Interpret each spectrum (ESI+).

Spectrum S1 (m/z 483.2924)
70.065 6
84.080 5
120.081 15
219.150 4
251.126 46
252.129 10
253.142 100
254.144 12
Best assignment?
Low-mass fragments fit 120.081 C8H10N+, 84.080 C5H10N+, 70.065 C4H8N+. Retention time: 5.7 min.

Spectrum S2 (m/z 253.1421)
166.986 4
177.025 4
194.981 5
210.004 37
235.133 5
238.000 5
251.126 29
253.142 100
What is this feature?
Ion formula probably C12H22NaO4+. Retention time: 5.8 min.

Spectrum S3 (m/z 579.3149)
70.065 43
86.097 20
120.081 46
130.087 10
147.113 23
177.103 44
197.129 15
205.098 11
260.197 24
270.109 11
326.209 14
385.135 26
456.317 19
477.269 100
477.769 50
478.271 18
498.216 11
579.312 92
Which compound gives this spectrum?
Ion formula probably C27H43N6O8+. Retention time: 5.8 min.
Peaks: 70.065 C4H8N+ | 86.097 C5H12N+ | 120.081 C8H10N+ | 130.087 C6H12NO2+ | 147.113 C6H15N2O2+ | 177.103 C10H13N2O+ | 197.129 C10H17N2O2+ | 205.098 C11H13N2O2+ | 260.197 C12H26N3O3+ | 270.109 C11H16N3O5+ | 326.209 C16H28N3O4+ | 385.135 C15H21N4O8+ | 579.312 precursor

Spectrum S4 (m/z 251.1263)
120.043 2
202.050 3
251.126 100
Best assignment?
Ion formula probably C12H20NaO4+. Another ion of the same compound would help confirm this. Retention time: 5.8 min.

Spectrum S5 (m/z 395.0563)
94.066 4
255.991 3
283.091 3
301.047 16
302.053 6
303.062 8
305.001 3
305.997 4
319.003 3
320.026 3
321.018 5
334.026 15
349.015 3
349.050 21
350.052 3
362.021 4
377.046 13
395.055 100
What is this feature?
Losses from the precursor: H2O to 377.046, CH2O2 to 349.050, C2H6O to 349.015. Ranked ion formulas (unconfirmed): C16H15N2O8S+ (93% of fragment height). The first would be C16H14N2O8S as [M+H]+. Under C16H15N2O8S+: assigned ions: 377.046 C16H13N2O7S+, 349.050 C15H13N2O6S+, 349.015 C14H9N2O7S+, 321.018 C13H9N2O6S+, 319.003 C13H7N2O6S+, 303.062 C14H11N2O6+, 301.047 C14H9N2O6+, 255.991 C9H6NO6S+, 94.066 C6H8N+. Retention time: 5.9 min.

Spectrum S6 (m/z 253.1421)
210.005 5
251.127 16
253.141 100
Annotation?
C12H22NaO4+; most likely C12H22O4 as [M+Na]+. No structure assigned. Retention time: 6.0 min.

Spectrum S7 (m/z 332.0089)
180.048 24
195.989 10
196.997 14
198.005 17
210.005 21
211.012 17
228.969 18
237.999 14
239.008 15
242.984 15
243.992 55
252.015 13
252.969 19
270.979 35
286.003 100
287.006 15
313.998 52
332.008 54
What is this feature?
Losses from the precursor: H2O to 313.998, CH2O2 to 286.003. Ranked ion formulas (unconfirmed): C11H10NO9S+ (93% of fragment height). Retention time: 6.1 min.

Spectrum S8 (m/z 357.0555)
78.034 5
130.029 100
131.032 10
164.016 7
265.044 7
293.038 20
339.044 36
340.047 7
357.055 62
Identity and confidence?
C17H13N2O5S+; most likely C17H12N2O5S as [M+H]+. No structure assigned. Retention time: 6.7 min.
Peaks: 78.034 C5H4N+ | 164.016 C8H6NOS+ | 265.044 C15H9N2OS+ (loss of C2H4O4) | 293.038 C16H9N2O2S+ (loss of CH2O2 + H2O) | 339.044 C17H11N2O4S+ (loss of H2O) | 357.055 precursor

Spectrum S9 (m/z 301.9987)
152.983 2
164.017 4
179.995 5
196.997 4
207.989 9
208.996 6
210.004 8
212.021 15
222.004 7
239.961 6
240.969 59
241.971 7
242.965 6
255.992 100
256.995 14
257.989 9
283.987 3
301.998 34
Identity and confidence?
Reads as metal adduct ion. Retention time: 6.9 min.

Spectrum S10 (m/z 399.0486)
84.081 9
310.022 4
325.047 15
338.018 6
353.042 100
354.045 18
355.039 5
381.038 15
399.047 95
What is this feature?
Losses from the precursor: H2O to 381.038, CH2O2 to 353.042, C2H2O3 to 325.047. Low-mass fragments fit 84.081 C5H10N+. Retention time: 6.9 min.

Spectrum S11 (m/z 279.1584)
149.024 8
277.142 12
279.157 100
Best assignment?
Ion formula probably C14H24NaO4+. Retention time: 6.9 min.

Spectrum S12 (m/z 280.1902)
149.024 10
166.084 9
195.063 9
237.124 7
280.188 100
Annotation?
The ion is C14H27NNaO3+. A better scan would help confirm this. Retention time: 7.0 min.

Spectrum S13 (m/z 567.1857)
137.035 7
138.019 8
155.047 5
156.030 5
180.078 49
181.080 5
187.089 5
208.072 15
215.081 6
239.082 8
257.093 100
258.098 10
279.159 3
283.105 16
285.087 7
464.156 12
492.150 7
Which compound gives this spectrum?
Ion formula probably C26H27N6O9+. Retention time: 7.4 min.
Peaks: 137.035 C6H5N2O2+ | 138.019 C6H4NO3+ | 155.047 C6H7N2O3+ | 180.078 C8H10N3O2+ | 187.089 C11H11N2O+ | 208.072 C9H10N3O3+ | 239.082 C14H11N2O2+ | 257.093 C14H13N2O3+ | 464.156 C23H22N5O6+ | 492.150 C24H22N5O7+ (loss of C2H5NO2)

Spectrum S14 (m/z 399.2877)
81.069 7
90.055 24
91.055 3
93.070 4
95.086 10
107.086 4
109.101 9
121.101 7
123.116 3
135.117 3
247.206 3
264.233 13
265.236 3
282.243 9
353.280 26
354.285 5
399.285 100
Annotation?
C21H39N2O5+; most likely C21H38N2O5 as [M+H]+. No structure assigned. Likely class: Carboxylic acids and derivatives. Retention time: 7.4 min.
Peaks: 81.069 C6H9+ | 90.055 C3H8NO2+ | 91.055 C7H7+ | 93.070 C7H9+ | 95.086 C7H11+ | 107.086 C8H11+ | 109.101 C8H13+ | 121.101 C9H13+ | 123.116 C9H15+ | 135.117 C10H15+ | 247.206 C17H27O+ | 264.233 C17H30NO+ | 282.243 C17H32NO2+ | 353.280 C20H37N2O3+ (loss of CH2O2) | 399.285 precursor

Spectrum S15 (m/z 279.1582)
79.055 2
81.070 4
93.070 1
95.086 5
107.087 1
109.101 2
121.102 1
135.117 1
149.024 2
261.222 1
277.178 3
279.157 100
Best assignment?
C14H24NaO4+; most likely C14H24O4 as [M+Na]+. No structure assigned. Retention time: 7.5 min.
Peaks: 79.055 C6H7+ | 81.070 C6H9+ | 93.070 C7H9+ | 95.086 C7H11+ | 107.087 C8H11+ | 109.101 C8H13+ | 121.102 C9H13+ | 135.117 C10H15+ | 279.157 precursor

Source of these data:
Organism or sample type: Burkholderia cenocepacia
MS platform: impact II
Medium: synthetic CF sputum medium (SCFM2)
Strain: J2315
Method: positive mode, impact II
Genotype: wild type
Study: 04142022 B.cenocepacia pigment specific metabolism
